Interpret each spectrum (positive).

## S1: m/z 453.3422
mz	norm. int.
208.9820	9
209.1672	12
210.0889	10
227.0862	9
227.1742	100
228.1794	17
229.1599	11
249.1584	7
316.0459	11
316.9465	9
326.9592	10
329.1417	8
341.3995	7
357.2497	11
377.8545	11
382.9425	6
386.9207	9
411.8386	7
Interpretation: Ion formula probably C24H45N4O4+. This scan alone may not settle the call. (p = 0.72). Elutes at 78 s.
Fragment ions: 227.0862: C18H11+ | 227.1742: C12H23N2O2+ | 249.1584: C14H21N2O2+ | 357.2497: C17H33N4O4+ loss of C7H12

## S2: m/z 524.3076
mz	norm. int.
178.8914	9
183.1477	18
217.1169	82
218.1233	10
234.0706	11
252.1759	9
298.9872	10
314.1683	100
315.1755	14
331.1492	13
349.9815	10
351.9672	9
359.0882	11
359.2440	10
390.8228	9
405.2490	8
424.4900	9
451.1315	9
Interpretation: Composition C25H42N5O7+; not identified further. This scan alone may not settle the call. Elutes at 155 s.

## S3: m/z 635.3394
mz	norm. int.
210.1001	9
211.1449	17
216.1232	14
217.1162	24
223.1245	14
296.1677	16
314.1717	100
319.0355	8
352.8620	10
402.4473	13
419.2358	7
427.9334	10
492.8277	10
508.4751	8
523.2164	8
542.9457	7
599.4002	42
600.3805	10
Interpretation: Ion C30H47N6O9+, likely [M+H]+ of C30H46N6O9; structure open. This scan alone may not settle the call. (p = 0.88). Elutes at 184 s.
Fragment ions: 211.1449: C11H19N2O2+ | 314.1717: C14H24N3O5+ | 523.2164: C22H31N6O9+
Structure candidates for C30H46N6O9 [M+H]+, most likely first: CC(C)CC(NC(=O)C1CCCN1C(=O)C1CCC(=O)N1)C(=O)N1CCCC1C(=O)N1CCCC1C(=O)NC(C(=O)O)C(C)O (in silico) (11%) | not listed (89%)

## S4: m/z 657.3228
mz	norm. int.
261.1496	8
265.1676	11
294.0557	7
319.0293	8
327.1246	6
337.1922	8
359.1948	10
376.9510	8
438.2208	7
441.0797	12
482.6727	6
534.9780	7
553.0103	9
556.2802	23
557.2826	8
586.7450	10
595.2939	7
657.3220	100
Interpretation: Ion formula probably C30H46N6NaO9+. This ion alone may not settle the call. Elutes at 186 s.

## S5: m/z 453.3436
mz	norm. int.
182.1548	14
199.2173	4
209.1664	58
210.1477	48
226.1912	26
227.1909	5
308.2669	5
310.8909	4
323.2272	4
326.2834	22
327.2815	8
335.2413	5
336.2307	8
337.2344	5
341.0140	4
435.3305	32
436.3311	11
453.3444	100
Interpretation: Composition C24H45N4O4+; not identified further. This scan alone may not settle the call. (p = 0.97). Elutes at 198 s.
Fragment ions: 199.2173: C12H27N2+ | 226.1912: C12H24N3O+ | 326.2834: C23H36N+ | 435.3305: C24H43N4O3+ loss of H2O | 453.3444: C24H45N4O4+ (precursor)

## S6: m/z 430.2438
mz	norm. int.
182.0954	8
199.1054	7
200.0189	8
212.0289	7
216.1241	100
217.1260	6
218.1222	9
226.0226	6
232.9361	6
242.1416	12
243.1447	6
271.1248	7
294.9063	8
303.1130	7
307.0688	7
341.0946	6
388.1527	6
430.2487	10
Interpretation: Ion formula probably C21H36NO8+. This scan alone may not settle the call. Elutes at 199 s.

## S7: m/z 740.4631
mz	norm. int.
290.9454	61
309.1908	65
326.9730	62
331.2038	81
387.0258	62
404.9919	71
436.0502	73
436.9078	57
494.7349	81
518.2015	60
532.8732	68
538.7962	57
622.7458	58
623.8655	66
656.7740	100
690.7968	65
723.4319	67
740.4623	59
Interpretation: Ion formula probably C32H70NO17+. This scan alone may not settle the call. Some main peaks are unassigned, so the spectrum may be mixed. Elutes at 215 s.

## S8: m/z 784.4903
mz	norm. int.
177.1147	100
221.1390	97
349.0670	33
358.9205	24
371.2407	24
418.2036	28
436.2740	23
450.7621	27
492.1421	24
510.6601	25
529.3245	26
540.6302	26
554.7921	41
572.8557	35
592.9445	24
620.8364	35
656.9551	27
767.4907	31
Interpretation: Ion formula probably C34H74NO18+. Some main peaks are unassigned, so the spectrum may be mixed. Elutes at 219 s.

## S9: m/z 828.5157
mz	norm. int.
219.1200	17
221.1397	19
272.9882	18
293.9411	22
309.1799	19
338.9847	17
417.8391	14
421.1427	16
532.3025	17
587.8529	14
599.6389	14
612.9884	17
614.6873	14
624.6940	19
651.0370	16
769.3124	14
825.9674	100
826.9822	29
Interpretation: Ion formula probably C36H78NO19+. This scan alone may not settle the call. Some main peaks are unassigned, so the spectrum may be mixed. Elutes at 224 s.

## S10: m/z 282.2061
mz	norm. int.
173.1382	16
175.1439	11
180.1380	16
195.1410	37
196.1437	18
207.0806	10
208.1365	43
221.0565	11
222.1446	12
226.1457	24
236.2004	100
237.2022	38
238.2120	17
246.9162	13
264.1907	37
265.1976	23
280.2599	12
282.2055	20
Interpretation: Composition C16H28NO3+; not identified further. Some main peaks are unassigned, so the spectrum may be mixed. Elutes at 303 s.

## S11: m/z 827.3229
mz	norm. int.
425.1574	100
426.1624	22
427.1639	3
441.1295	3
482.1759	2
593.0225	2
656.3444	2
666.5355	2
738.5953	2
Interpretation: Ion formula probably C44H52NaO14+. (p = 0.73). Elutes at 304 s.

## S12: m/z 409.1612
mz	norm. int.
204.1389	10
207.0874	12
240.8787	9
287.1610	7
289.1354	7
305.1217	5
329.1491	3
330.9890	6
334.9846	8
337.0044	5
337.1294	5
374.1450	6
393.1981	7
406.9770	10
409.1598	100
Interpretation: Ion formula probably C22H26NaO6+. This ion alone may not settle the call. Elutes at 306 s.

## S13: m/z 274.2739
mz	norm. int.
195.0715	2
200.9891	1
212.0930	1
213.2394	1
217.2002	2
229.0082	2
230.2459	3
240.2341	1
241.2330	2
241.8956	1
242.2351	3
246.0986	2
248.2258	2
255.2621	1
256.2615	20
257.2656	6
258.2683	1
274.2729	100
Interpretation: Composition C16H36NO2+; not identified further. This scan alone may not settle the call. Elutes at 319 s.

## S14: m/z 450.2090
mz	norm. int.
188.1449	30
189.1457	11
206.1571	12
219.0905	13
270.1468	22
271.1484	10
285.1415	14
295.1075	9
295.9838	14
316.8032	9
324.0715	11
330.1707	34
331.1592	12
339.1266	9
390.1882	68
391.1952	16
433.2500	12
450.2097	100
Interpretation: Neutral losses: C2H4O2 to 390.1882, C6H12O6 to 270.1468. Elutes at 325 s.

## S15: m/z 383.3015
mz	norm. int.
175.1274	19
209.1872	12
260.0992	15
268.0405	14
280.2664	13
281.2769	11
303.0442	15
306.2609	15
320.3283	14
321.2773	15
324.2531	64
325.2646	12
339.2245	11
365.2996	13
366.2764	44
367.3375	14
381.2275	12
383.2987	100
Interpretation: Formula candidates: C20H39N4O3+, score 0.70. Top candidate: [M+H]+ of C20H38N4O3. Under C20H39N4O3+: fragment formulas: 366.2764 C20H36N3O3+, 324.2531 C19H34NO3+. Elutes at 326 s.

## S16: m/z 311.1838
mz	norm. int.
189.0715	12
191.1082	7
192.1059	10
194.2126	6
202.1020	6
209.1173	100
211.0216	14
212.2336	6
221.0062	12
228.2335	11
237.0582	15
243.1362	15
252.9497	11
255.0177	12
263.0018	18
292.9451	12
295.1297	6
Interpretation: Composition C17H27O5+; not identified further. This scan alone may not settle the call. Some main peaks are unassigned, so the spectrum may be mixed. Elutes at 327 s.

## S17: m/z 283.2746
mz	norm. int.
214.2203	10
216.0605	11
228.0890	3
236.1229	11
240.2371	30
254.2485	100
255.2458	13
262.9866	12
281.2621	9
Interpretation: Ion C17H35N2O+, likely [M+H]+ of C17H34N2O; structure open. This scan alone may not settle the call. (p = 0.81). Elutes at 331 s.
Fragment ions: 254.2485: C16H32NO+ loss of CH3N
Structure candidates for C17H34N2O [M+H]+, most likely first: 1-(1,4-diazepan-1-yl)dodecan-1-one, CCCCCCCCCCCC(=O)N1CCCNCC1 (16%) | N-methyl-N-pyrrolidin-3-yldodecanamide, CCCCCCCCCCCC(=O)N(C)C1CCNC1 (3%) | not listed (81%)

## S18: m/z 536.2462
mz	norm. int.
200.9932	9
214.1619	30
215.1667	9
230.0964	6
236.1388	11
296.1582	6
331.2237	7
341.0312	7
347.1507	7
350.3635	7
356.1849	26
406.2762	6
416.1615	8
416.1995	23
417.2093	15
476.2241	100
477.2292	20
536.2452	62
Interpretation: Ion formula probably C25H39NNaO10+. This scan alone may not settle the call. (p = 0.78). Elutes at 340 s.
Fragment ions: 230.0964: C17H12N+ | 331.2237: C19H32NaO3+ | 417.2093: C18H34NaO9+ | 476.2241: C23H35NNaO8+ loss of C2H4O2 | 536.2452: C25H39NNaO10+ (precursor)

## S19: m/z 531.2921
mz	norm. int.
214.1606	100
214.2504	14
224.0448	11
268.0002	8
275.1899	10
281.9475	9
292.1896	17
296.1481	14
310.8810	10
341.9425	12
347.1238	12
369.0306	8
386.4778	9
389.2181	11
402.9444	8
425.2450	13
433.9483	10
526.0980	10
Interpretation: Ion formula probably C25H43N2O10+. This ion alone may not settle the call. Elutes at 341 s.

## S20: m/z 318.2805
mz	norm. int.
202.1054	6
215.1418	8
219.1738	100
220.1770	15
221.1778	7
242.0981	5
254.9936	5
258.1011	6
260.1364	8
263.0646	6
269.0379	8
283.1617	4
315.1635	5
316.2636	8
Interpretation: Composition C21H36NO+; not identified further. This scan alone may not settle the call. (p = 0.93). Elutes at 344 s.
Fragment ions: 219.1738: C15H23O+ loss of C6H13N

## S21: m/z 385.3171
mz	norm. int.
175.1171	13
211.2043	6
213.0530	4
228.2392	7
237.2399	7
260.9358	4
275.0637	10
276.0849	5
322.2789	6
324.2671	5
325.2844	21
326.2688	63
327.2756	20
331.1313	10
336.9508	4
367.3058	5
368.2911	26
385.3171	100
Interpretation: [M+H]+ of C20H40N4O3; a weak lead is C14:0 N-Acyl Arginine, CCCCCCCCCCCCCC(=O)NC(CCCN=C(N)N)C(=O)O or something close to it. (p = 0.57). Elutes at 347 s.
Fragment ions: 325.2844: C19H37N2O2+ loss of CH4N2O | 326.2688: C19H36NO3+ loss of CH5N3 | 327.2756: C17H35N4O2+ loss of C3H6O | 367.3058: C20H39N4O2+ loss of H2O | 368.2911: C20H38N3O3+ loss of NH3
Structure candidates for C20H40N4O3 [M+H]+, most likely first: Ethyl lauroyl arginate, CCCCCCCCCCCC(=O)NC(CCCN=C(N)N)C(=O)OCC (10%) | C14:0 N-Acyl Arginine, CCCCCCCCCCCCCC(=O)NC(CCCN=C(N)N)C(=O)O (8%) | N=C(N)NCCCCNC(=O)CCCCCCCCCCCCCC(=O)O (in silico) (5%) | not listed (77%)

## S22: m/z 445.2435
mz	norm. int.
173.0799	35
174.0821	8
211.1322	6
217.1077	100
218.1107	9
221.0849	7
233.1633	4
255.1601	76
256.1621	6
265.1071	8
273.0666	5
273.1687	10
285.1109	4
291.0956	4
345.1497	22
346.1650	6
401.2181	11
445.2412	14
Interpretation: Ion formula probably C22H37O9+. This ion alone may not settle the call. (p = 0.90). Elutes at 349 s.
Fragment ions: 173.0799: C8H13O4+ | 211.1322: C12H19O3+ | 217.1077: C10H17O5+ | 255.1601: C14H23O4+ | 273.1687: C14H25O5+ | 401.2181: C20H33O8+ loss of C2H4O | 445.2412: C22H37O9+ (precursor)

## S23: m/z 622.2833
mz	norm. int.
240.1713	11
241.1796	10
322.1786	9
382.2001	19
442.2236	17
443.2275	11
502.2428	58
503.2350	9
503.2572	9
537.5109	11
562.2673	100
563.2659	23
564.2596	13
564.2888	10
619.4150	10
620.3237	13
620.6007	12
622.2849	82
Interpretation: Ion formula probably C29H45NNaO12+. This scan alone may not settle the call. Elutes at 352 s.

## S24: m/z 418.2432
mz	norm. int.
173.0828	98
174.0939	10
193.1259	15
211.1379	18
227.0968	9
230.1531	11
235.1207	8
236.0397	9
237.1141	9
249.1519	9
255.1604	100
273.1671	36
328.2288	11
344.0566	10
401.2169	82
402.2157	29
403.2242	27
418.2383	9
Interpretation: Ion formula probably C20H36NO8+. This scan alone may not settle the call. (p = 0.74). Elutes at 353 s.
Fragment ions: 173.0828: C11H11NO+• | 236.0397: C7H10NO8+ | 255.1604: C17H21NO+• | 401.2169: C20H33O8+ loss of NH3 | 418.2383: C20H36NO8+ (precursor)

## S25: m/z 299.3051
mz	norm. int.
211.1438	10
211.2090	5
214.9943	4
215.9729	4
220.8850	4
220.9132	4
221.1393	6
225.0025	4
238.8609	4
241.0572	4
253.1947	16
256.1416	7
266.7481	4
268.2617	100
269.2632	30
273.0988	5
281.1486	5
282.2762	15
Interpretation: Composition C18H39N2O+; not identified further. This scan alone may not settle the call. Elutes at 356 s.

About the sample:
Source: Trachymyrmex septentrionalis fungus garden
MS platform: maXis
Study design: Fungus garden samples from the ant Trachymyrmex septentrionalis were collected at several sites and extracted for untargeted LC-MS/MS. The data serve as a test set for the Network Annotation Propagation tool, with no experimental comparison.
Run details: method: C18 reversed phase, ESI, maXis Q-TOF; extract: dichloromethane/methanol; material: fungus garden
Study: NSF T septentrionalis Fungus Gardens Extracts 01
